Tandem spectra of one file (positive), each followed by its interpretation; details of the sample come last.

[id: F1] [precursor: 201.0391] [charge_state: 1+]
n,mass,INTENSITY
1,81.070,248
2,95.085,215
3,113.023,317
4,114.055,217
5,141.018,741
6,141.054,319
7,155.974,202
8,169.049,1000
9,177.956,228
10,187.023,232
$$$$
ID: The ion is C8H9O6+. Confidence 0.90. RT 11 s.
Assigned peaks: 113.023: C5H5O3+ (C3H4O3 lost); 141.018: C6H5O4+ (C2H4O2 lost); 187.023: C7H7O6+ (CH2 lost)

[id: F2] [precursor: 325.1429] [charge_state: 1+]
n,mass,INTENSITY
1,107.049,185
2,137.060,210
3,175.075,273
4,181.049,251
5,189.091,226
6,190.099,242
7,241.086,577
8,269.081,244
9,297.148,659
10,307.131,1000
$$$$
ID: Ion C20H21O4+, likely [M+H]+ of C20H20O4; structure open. Confidence 0.87. RT 179 s.
Assigned peaks: 107.049: C7H7O+; 137.060: C8H9O2+; 175.075: C11H11O2+; 181.049: C9H9O4+; 189.091: C12H13O2+; 190.099: C12H14O2+•; 241.086: C15H13O3+ (C5H8O lost); 269.081: C16H13O4+ (C4H8 lost); 297.148: C19H21O3+ (CO lost)

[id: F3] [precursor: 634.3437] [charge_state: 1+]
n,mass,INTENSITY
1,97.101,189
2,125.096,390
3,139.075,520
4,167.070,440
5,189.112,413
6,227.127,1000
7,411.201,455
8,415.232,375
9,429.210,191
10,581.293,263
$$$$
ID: Best ion formula, uncertain: C30H52NO13+. Confidence 0.69. RT 319 s.
Assigned peaks: 97.101: C7H13+; 139.075: C8H11O2+; 167.070: C9H11O3+; 189.112: C9H17O4+; 227.127: C12H19O4+; 411.201: C21H31O8+; 415.232: C21H35O8+; 429.210: C21H33O9+; 581.293: C30H45O11+ (2 H2O + NH3 lost)

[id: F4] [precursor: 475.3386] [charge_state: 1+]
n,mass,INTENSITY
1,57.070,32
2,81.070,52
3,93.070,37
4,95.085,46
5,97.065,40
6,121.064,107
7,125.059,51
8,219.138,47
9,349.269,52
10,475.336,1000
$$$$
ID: Best ion formula, uncertain: C27H48NaO5+. Another ion of the same compound would help confirm this. Confidence 0.76. RT 527 s.
Assigned peaks: 57.070: C4H9+; 81.070: C6H9+; 93.070: C7H9+; 95.085: C7H11+; 97.065: C6H9O+; 121.064: C8H9O+; 125.059: C7H9O2+; 219.138: C14H19O2+; 475.336: C27H48NaO5+ precursor

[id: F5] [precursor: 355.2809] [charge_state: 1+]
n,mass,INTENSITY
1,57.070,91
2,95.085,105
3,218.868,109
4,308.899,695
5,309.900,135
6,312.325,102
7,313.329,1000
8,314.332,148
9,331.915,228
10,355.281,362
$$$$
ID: Fragments with one fitting formula: 95.085 C7H11+, 57.070 C4H9+. RT 554 s.

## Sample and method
Source given for the study: built environment
Instrument: Q Exactive
Surface location: building_door_handle
Material: metal surface swab
Method: C18 positive ESI Q Exactive Plus
Setting: office building
Extract: 50% ethanol
Data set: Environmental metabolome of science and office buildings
Tags: built environment
